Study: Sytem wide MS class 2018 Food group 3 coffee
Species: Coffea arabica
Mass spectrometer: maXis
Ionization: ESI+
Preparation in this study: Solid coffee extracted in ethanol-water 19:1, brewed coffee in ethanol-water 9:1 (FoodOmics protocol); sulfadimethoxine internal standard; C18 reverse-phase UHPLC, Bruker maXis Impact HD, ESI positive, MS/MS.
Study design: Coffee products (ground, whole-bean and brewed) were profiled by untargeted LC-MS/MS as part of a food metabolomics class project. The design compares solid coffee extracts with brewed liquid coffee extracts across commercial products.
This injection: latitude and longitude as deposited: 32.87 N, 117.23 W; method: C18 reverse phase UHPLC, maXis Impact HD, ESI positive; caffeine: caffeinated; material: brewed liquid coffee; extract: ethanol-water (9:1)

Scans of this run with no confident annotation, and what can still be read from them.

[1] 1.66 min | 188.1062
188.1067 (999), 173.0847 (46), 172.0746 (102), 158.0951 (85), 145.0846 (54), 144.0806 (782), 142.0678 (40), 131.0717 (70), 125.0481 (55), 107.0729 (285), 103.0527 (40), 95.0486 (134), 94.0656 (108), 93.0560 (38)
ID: Neutral losses: CH2O to 158.0951. Candidate ion formulas, none certain: C12H14NO+ (49% of fragment height). The first would be C12H13NO as [M+H]+. If C12H14NO+: main product ions: 172.0746 C11H10NO+, 144.0806 C10H10N+, 95.0486 C6H7O+, 94.0656 C6H8N+.

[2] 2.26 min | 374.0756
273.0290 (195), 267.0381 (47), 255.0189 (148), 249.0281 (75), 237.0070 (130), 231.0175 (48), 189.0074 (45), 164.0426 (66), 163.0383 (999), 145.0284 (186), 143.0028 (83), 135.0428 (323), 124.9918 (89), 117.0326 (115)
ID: Not annotated.

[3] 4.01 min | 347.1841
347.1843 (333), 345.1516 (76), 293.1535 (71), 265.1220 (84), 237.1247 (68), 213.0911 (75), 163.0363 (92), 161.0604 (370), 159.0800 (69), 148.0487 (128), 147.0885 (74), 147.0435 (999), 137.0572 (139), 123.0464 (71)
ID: Tentative composition C20H27O5+. Estimated probability 0.54.
Annotated peaks: 147.0435 C9H7O2+ | 159.0800 C11H11O+ loss of C9H16O4 | 161.0604 C10H9O2+ loss of C10H18O3 | 213.0911 C14H13O2+ loss of C6H14O3 | 265.1220 C18H17O2+ loss of C2H10O3 | 293.1535 C20H21O2+ loss of 3 H2O | 347.1843 precursor
Structure candidates for C20H26O5 [M+H]+, most likely first: CC12CCC3c4cc(O)c(O)cc4CCC3C1CCC2(O)CC(=O)O, p=15% | C=C(C)C(=O)OCCCCCCOc1ccc(C=CC(=O)OC)cc1, p=4% | not listed, p=81%

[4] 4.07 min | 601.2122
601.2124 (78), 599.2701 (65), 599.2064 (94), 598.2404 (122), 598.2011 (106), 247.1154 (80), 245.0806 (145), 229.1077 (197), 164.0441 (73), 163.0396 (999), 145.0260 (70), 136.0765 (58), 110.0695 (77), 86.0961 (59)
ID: Tentative composition C27H37O15+. Estimated probability 0.52.
Annotated peaks: 229.1077 C11H17O5+ | 245.0806 C14H13O4+ | 601.2124 precursor

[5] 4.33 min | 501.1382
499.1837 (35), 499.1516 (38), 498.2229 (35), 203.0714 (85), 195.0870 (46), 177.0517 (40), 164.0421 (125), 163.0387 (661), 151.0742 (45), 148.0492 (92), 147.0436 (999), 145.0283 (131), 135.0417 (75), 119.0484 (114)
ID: Ion C25H25O11+, likely [M+H]+ of C25H24O11; structure open. A better scan would help confirm this. Estimated probability 0.70.
Annotated peaks: 119.0484 C8H7O+ | 145.0283 C9H5O2+ | 147.0436 C9H7O2+ | 151.0742 C9H11O2+ | 195.0870 C7H15O6+
Structure candidates for C25H24O11 [M+H]+, most likely first: O=CC1(O)CC(OC(=O)C=Cc2ccc(O)c(O)c2)C(O)C(OC(=O)C=Cc2ccc(O)c(O)c2)C1, p=6% | O=C(C=Cc1ccc(O)c(O)c1)OC1CC(O)(C(=O)O)CC(O)C1OC(=O)C=Cc1ccc(O)cc1, p=4% | O=CC1(O)CC(O)C(OC(=O)C=Cc2ccc(O)c(O)c2)C(OC(=O)C=Cc2ccc(O)c(O)c2)C1, p=4% | not listed, p=86%
